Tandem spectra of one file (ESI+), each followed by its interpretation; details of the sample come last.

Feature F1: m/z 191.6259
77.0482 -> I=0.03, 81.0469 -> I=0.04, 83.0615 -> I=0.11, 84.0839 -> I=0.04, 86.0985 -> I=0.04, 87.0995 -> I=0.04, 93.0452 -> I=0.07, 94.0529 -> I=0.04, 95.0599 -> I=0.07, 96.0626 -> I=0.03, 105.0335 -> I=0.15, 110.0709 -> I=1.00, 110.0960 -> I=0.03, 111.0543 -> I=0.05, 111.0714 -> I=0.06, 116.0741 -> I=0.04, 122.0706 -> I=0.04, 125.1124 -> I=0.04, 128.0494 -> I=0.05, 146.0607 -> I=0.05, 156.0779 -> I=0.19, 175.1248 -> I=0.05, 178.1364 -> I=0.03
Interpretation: No annotation. Retention 2.2 min.

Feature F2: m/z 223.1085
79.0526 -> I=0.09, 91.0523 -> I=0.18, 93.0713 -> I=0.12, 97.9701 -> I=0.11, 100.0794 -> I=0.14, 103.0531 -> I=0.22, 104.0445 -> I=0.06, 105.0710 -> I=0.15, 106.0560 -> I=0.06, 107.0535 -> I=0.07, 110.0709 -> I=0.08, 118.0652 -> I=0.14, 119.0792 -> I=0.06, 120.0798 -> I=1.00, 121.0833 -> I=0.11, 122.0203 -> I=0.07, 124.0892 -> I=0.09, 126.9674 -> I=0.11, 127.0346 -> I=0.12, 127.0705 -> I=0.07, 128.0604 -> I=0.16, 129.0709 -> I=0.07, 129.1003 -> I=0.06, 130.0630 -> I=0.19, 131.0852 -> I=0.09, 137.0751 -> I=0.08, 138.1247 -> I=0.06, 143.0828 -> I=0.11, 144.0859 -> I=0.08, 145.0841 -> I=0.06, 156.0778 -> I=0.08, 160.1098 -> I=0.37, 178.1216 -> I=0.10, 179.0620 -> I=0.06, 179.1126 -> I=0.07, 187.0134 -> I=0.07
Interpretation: Tentative composition C11H15N2O3+. Retention 2.2 min.

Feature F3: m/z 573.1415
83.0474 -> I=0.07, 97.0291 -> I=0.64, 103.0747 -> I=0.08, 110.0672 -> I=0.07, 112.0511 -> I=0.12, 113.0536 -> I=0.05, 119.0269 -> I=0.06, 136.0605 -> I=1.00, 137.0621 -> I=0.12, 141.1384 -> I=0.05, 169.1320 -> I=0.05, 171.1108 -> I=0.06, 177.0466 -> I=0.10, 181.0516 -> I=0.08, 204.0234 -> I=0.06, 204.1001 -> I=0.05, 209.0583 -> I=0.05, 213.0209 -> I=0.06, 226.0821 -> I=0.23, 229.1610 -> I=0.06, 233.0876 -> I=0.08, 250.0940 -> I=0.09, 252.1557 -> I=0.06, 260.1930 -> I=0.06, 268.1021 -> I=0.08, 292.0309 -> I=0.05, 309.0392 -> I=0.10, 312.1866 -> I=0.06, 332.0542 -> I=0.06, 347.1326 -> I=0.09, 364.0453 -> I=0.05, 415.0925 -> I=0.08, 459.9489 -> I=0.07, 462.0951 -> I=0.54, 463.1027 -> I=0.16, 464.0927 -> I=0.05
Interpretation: Tentatively Nc1ccn(C2OC(CO)C(O)C2OP(=O)(O)OCC2OC(n3cnc4c(N)ncnc43)C(O)C2O)c(=O)n1 or a related isomer (C19H25N8O11P, [M+H]+). (p = 0.52). Retention 1.9 min.
Possible structures for C19H25N8O11P [M+H]+ (probability): Nc1ccn(C2OC(COP(=O)(O)OC3C(CO)OC(n4cnc5c(N)ncnc54)C3O)C(O)C2O)c(=O)n1: 0.17; Nc1ccn(C2OC(COP(=O)(O)OC3C(O)C(CO)OC3n3cnc4c(N)ncnc43)C(O)C2O)c(=O)n1: 0.15; Nc1ccn(C2OC(CO)C(O)C2OP(=O)(O)OCC2OC(n3cnc4c(N)ncnc43)C(O)C2O)c(=O)n1: 0.13; CpA, Nc1ccn(C2OC(CO)C(OP(=O)(O)OCC3OC(n4cnc5c(N)ncnc54)C(O)C3O)C2O)c(=O)n1: 0.05; not listed: 0.50
Assigned peaks: 97.0291 C5H5O2+; 103.0747 C5H11O2+; 136.0605 C4H10NO4+; 141.1384 C8H17N2+; 268.1021 C9H18NO8+; 415.0925 C17H16N6O5P+; 464.0927 C13H19N7O10P+

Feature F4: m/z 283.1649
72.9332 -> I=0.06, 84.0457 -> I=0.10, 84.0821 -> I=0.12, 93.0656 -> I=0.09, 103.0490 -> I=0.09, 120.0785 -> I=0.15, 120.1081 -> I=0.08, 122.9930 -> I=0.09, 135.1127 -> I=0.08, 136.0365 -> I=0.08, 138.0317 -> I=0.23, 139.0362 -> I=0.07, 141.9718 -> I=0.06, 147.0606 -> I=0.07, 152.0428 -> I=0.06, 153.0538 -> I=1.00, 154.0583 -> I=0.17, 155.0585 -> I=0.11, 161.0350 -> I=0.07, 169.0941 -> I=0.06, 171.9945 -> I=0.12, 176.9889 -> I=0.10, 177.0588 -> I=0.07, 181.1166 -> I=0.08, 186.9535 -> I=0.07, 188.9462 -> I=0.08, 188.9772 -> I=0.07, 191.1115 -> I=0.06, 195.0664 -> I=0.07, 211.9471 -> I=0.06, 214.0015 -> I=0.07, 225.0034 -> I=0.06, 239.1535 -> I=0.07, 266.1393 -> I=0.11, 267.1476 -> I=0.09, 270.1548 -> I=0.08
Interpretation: Likely formula C14H22N2O4 ([M+H]+, ion C14H23N2O4+). (p = 0.77). Retention 3.2 min.
Assigned peaks: 93.0656 C2H9N2O2+; 135.1127 C5H15N2O2+; 138.0317 C7H6O3+•; 153.0538 C8H9O3+; 266.1393 C14H20NO4+

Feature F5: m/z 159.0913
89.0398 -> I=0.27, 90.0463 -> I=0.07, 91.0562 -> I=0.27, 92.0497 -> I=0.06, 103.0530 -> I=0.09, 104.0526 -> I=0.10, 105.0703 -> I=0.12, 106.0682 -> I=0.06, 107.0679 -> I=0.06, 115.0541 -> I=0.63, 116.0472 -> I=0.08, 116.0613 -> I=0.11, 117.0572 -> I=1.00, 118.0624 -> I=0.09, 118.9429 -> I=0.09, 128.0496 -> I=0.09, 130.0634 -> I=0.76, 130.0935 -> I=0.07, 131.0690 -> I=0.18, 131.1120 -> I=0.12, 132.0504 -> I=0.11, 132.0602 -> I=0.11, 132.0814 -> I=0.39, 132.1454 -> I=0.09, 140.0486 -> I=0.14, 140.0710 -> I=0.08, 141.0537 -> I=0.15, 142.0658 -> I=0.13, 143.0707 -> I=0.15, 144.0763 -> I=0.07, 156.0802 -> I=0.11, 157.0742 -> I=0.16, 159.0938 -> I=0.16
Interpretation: Tentative composition C10H11N2+. Possibly formed in the source. Retention 2.4 min.

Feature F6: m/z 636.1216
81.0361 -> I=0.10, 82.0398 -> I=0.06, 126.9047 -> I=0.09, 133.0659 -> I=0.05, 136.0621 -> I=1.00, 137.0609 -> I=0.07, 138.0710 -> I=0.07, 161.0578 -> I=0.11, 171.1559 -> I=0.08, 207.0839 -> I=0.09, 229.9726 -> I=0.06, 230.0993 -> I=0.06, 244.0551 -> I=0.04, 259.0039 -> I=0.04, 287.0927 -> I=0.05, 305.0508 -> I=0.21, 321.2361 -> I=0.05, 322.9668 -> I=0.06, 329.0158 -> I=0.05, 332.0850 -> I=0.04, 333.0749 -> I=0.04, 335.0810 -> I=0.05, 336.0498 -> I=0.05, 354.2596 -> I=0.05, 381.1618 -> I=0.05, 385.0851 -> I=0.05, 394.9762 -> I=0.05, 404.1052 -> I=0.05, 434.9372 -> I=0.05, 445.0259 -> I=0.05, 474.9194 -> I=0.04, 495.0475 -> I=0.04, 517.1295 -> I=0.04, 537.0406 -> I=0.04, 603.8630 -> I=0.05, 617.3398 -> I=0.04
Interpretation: Tentative composition C20H28N7O13P2+. (p = 0.64). Retention 2.8 min.
Possible structures for C20H27N7O13P2 [M+H]+ (probability): Cc1cn(C2CC(O)C(COP(=O)(O)OC3CC(n4cnc5c(N)ncnc54)OC3COP(=O)(O)O)O2)c(=O)[nH]c1=O: 0.39; Cc1cn(C2CC(OP(=O)(O)OCC3OC(n4cnc5c(N)ncnc54)CC3O)C(COP(=O)(O)O)O2)c(=O)[nH]c1=O: 0.04; not listed: 0.57
Assigned peaks: 82.0398 C3H4N3+; 136.0621 C5H6N5+; 537.0406 C16H19N4O13P2+

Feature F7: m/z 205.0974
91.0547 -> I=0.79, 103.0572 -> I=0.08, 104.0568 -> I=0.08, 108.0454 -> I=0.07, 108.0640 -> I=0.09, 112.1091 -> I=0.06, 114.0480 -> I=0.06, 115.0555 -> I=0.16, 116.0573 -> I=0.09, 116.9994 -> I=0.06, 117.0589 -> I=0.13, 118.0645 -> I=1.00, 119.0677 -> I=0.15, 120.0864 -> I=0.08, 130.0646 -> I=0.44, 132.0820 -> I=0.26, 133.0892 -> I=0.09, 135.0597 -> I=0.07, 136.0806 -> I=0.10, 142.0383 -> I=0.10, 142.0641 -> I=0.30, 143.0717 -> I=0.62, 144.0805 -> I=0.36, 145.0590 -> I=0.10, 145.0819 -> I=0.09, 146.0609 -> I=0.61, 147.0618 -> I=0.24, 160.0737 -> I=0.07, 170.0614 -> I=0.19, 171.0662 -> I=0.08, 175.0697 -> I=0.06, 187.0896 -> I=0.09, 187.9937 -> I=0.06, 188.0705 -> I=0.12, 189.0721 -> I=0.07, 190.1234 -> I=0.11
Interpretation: Likely formula C11H12N2O2 ([M+H]+, ion C11H13N2O2+). This scan alone may not settle the call. (p = 0.92). Retention 2.8 min.
Possible structures for C11H12N2O2 [M+H]+ (probability): Tryptophan, NC(Cc1c[nH]c2ccccc12)C(=O)O: 0.30; not listed: 0.70
Assigned peaks: 91.0547 C7H7+; 118.0645 C8H8N+; 130.0646 C9H8N+; 142.0641 C10H8N+; 144.0805 C10H10N+; 188.0705 C11H10NO2+

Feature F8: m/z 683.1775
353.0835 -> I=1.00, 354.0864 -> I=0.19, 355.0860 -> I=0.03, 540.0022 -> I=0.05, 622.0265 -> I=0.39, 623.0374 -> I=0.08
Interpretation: Ion formula C28H36NaO18+; adduct and structure open. This scan alone may not settle the call. (p = 0.95). Retention 3.0 min.
Assigned peaks: 353.0835 C14H18NaO9+

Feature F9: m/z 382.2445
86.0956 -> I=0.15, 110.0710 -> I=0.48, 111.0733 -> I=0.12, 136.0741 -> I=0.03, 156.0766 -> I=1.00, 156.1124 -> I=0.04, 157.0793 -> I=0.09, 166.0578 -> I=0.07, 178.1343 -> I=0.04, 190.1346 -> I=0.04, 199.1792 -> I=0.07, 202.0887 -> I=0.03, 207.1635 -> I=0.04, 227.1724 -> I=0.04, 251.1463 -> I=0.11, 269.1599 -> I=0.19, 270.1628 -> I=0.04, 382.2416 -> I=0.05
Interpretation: Tentatively CCC(C)C(NC(=O)C(N)CC(C)C)C(=O)NC(Cc1cnc[nH]1)C(=O)O or a related isomer (C18H31N5O4, [M+H]+). (p = 0.52). Retention 2.2 min.
Assigned peaks: 86.0956 C5H12N+; 110.0710 C5H8N3+; 156.0766 C6H10N3O2+; 178.1343 C10H16N3+; 269.1599 C12H21N4O3+; 382.2416 C18H32N5O4+ (precursor)

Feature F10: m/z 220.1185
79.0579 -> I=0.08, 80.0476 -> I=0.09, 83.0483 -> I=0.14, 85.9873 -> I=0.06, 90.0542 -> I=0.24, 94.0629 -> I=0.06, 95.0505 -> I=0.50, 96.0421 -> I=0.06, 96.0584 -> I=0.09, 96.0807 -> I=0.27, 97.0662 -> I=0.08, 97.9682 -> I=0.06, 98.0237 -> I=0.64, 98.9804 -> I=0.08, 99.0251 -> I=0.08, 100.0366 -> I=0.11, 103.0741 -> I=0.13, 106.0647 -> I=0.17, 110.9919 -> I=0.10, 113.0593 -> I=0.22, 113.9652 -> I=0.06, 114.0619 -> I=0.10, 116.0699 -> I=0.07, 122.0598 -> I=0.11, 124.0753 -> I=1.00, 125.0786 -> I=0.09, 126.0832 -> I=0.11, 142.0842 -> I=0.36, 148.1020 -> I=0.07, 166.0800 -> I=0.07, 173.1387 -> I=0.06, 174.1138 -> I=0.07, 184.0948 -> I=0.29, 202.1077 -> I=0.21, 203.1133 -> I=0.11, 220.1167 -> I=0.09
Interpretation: [M+H]+ of C9H17NO5, probably pantothenic acid, CC(C)(CO)C(O)C(=O)NCCC(=O)O. Class: Organooxygen compounds. (p = 0.73). Retention 1.9 min.
Possible structures for C9H17NO5 [M+H]+ (probability): pantothenic acid, CC(C)(CO)C(O)C(=O)NCCC(=O)O: 0.73; not listed: 0.27
Assigned peaks: 83.0483 C5H7O+; 85.9873 C2NO3+; 90.0542 C3H8NO2+; 96.0807 C6H10N+; 98.0237 C4H4NO2+; 106.0647 C7H8N+; 113.0593 C6H9O2+; 116.0699 C5H10NO2+; 122.0598 C7H8NO+; 124.0753 C7H10NO+; 202.1077 C9H16NO4+; 220.1167 C9H18NO5+ (precursor)

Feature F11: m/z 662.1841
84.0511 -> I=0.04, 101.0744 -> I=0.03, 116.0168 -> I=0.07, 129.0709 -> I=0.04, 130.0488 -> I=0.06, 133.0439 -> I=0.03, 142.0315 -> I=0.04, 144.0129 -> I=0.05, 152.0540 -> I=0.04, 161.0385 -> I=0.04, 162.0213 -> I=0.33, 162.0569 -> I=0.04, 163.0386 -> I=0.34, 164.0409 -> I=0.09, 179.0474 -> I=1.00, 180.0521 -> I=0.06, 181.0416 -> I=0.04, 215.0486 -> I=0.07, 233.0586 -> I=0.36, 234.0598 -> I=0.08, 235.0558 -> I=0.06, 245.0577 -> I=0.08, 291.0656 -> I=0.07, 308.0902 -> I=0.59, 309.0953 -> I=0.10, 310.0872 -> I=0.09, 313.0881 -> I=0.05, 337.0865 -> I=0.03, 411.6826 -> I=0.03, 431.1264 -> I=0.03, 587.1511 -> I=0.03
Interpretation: Likely formula C26H35N3O15S ([M+H]+, ion C26H36N3O15S+). Class: Carboxylic acids and derivatives. (p = 0.88). Retention 3.3 min.
Assigned peaks: 116.0168 C4H6NOS+; 130.0488 C5H8NO3+; 144.0129 CH6NO7+; 162.0213 C5H8NO3S+; 163.0386 C9H7O3+; 235.0558 C7H11N2O7+; 245.0577 C9H13N2O4S+

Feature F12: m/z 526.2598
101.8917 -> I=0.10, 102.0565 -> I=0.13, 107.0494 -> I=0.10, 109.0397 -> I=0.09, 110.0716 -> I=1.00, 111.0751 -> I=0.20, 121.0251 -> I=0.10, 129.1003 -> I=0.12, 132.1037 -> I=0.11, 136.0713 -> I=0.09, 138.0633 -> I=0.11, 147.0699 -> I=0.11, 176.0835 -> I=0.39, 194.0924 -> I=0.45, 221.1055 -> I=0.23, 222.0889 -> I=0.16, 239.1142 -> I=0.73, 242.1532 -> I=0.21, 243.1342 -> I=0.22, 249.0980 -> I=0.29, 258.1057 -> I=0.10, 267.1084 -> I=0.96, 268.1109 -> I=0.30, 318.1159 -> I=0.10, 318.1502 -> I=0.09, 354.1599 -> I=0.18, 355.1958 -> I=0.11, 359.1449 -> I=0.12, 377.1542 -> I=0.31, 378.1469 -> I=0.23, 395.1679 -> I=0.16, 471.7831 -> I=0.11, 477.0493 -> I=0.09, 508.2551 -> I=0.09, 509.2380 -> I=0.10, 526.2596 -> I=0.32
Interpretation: Likely formula C22H35N7O8 ([M+H]+, ion C22H36N7O8+). (p = 0.89). Retention 2.2 min.
Possible structures for C22H35N7O8 [M+H]+ (probability): CC(C)CC(NC(=O)C(CCC(N)=O)NC(=O)C(CCC(=O)O)NC(=O)C(N)Cc1cnc[nH]1)C(=O)O (in silico): 0.09; CCC(C)C(NC(=O)C(CCC(N)=O)NC(=O)C(CCC(=O)O)NC(=O)C(N)Cc1cnc[nH]1)C(=O)O (in silico): 0.05; not listed: 0.86
Assigned peaks: 107.0494 C7H7O+; 109.0397 C5H5N2O+; 110.0716 C5H8N3+; 136.0713 C3H10N3O3+; 176.0835 C11H12O2+•; 194.0924 C9H12N3O2+; 221.1055 C12H15NO3+•; 239.1142 C10H15N4O3+; 242.1532 C16H20NO+; 249.0980 C11H13N4O3+; 318.1159 C9H16N7O6+; 354.1599 C11H24N5O8+; 359.1449 C15H23N2O8+; 378.1469 C12H22N6O8+•; 526.2596 C22H36N7O8+ (precursor)

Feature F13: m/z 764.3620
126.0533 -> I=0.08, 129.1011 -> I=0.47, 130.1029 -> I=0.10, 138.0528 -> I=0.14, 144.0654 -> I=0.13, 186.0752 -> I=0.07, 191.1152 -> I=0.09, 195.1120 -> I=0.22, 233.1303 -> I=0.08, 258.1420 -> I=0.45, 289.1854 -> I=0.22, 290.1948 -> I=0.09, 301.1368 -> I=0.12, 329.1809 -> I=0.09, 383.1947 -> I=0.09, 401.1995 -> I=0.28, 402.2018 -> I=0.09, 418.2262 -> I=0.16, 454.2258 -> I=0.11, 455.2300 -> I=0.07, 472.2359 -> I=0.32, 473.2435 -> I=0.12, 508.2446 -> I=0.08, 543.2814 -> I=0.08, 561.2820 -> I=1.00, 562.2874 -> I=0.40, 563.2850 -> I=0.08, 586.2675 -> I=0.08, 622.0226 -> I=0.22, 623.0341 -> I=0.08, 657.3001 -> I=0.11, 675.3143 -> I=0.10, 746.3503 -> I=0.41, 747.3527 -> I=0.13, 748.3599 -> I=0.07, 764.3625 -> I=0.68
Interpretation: Tentatively CC(=O)NC1C(O)OC(CO)C(O)C1OC(C)C(=O)NC(C)C(=O)NC(CCC(=O)NC(CCCCN)C(=O)NC(C)C(=O)NC(C)C(=O)O)C(=O)O or a related isomer (C31H53N7O15, [M+H]+). (p = 0.53). Retention 1.9 min.
Possible structures for C31H53N7O15 [M+H]+ (probability): CC(=O)NC1C(O)OC(CO)C(O)C1OC(C)C(=O)NC(C)C(=O)NC(CCC(=O)NC(CCCCN)C(=O)NC(C)C(=O)NC(C)C(=O)O)C(=O)O: 0.42; not listed: 0.58
Assigned peaks: 144.0654 C6H10NO3+; 186.0752 C8H12NO4+; 195.1120 C10H15N2O2+; 258.1420 C9H18N6O3+•; 290.1948 C14H28NO5+; 473.2435 C17H37N4O11+; 657.3001 C29H45N4O13+; 764.3625 C31H54N7O15+ (precursor)

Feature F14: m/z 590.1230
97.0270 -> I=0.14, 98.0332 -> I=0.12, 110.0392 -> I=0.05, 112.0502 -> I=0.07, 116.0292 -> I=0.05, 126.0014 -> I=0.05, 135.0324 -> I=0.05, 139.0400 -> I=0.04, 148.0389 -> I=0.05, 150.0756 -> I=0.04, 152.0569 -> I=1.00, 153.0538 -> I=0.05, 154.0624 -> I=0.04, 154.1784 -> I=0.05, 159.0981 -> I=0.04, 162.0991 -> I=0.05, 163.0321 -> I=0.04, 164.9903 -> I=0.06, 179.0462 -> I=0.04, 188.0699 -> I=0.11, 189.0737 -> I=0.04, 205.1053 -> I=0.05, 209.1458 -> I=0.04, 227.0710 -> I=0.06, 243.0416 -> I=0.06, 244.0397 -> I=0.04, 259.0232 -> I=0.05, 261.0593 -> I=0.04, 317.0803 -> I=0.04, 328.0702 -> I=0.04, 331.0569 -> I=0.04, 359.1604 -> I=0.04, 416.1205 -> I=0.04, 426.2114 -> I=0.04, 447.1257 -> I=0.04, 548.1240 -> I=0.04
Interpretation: Likely formula C19H24N7O13P ([M+H]+, ion C19H25N7O13P+). (p = 0.77). Retention 2.6 min.
Possible structures for C19H24N7O13P [M+H]+ (probability): Nc1nc2c(ncn2C2OC(CO)C(OP(=O)(O)OCC3OC(n4ccc(=O)[nH]c4=O)C(O)C3O)C2O)c(=O)[nH]1: 0.17; Nc1nc2c(ncn2C2OC(COP(=O)(O)OC3C(CO)OC(n4ccc(=O)[nH]c4=O)C3O)C(O)C2O)c(=O)[nH]1: 0.12; Nc1nc2c(ncn2C2OC(COP(=O)(O)OCC3OC(n4ccc(=O)[nH]c4=O)C(O)C3O)C(O)C2O)c(=O)[nH]1: 0.08; N=c1nc(O)c2ncn(C3OC(COP(=O)(O)OC4C(O)C(CO)OC4n4ccc(O)nc4=O)C(O)C3O)c2[nH]1: 0.08; Nc1nc2c(ncn2C2OC(COP(=O)(O)OC3CC(O)(n4ccc(=O)[nH]c4=O)OC3CO)C(O)C2O)c(=O)[nH]1: 0.05; not listed: 0.50
Assigned peaks: 97.0270 C3H3N3O+•; 112.0502 C4H6N3O+; 150.0756 C5H12NO4+; 152.0569 C5H6N5O+; 179.0462 C6H12O4P+; 227.0710 C14H11O3+; 317.0803 C14H14N4O3P+

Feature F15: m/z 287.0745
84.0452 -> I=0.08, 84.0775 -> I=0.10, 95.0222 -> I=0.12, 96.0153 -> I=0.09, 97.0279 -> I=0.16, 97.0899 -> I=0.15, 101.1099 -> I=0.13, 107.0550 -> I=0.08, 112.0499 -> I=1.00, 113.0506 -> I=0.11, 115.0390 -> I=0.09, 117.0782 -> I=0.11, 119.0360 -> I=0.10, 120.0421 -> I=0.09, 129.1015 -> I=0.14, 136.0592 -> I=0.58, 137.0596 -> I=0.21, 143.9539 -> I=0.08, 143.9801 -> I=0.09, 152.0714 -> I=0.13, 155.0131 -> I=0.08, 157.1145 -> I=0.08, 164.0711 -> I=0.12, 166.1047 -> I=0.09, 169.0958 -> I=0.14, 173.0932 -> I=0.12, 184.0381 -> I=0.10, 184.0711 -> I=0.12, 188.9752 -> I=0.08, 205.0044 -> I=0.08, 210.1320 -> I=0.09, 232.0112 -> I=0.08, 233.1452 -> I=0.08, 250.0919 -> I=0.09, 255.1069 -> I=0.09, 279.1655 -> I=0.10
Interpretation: Small ions: 115.0390 C5H7O3+, 112.0499 C4H6N3O+. Retention 1.9 min.

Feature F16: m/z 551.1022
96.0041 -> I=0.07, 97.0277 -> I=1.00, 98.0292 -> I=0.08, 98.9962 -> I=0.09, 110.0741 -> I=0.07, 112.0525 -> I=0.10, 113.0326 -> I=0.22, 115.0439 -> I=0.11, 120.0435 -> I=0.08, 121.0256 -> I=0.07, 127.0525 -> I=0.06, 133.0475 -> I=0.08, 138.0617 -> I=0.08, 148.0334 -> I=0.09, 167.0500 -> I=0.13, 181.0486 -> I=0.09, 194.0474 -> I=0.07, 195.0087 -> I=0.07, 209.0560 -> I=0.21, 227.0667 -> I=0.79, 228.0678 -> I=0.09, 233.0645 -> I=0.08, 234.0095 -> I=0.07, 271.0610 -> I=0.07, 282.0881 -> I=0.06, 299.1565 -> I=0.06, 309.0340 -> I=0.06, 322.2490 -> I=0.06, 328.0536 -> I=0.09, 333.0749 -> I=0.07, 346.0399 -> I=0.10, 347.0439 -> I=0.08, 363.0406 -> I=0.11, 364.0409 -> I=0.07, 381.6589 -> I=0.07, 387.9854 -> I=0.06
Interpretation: Likely formula C18H23N4O14P ([M+H]+, ion C18H24N4O14P+). (p = 0.74). Retention 2.3 min.
Possible structures for C18H23N4O14P [M+H]+ (probability): Uridylyl-(3',5')-uridine, O=c1ccn(C2OC(COP(=O)(O)OC3C(CO)OC(n4ccc(=O)[nH]c4=O)C3O)C(O)C2O)c(=O)[nH]1: 0.39; O=c1ccn(C2OC(COP(=O)(O)OC3C(O)C(CO)OC3n3ccc(=O)[nH]c3=O)C(O)C2O)c(=O)[nH]1: 0.14; O=c1ccn(C2OC(COP(=O)(O)OCC3OC(n4ccc(=O)[nH]c4=O)C(O)C3O)C(O)C2O)c(=O)[nH]1: 0.13; not listed: 0.34
Assigned peaks: 97.0277 C5H5O2+; 120.0435 C7H6NO+; 127.0525 C3H12O3P+; 328.0536 C8H15N3O9P+; 333.0749 C14H14N4O4P+; 346.0399 C12H12NO11+

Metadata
Organism: Solanum tuberosum
MS platform: maXis Impact
Material: potato tuber
Flesh color: Red
Treatment: Steamed
Method: C18 reversed-phase, positive polarity, maXis Impact
Strain: Mountain Rose
Dataset: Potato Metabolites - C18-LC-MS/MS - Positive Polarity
Keywords: Potato metabolites
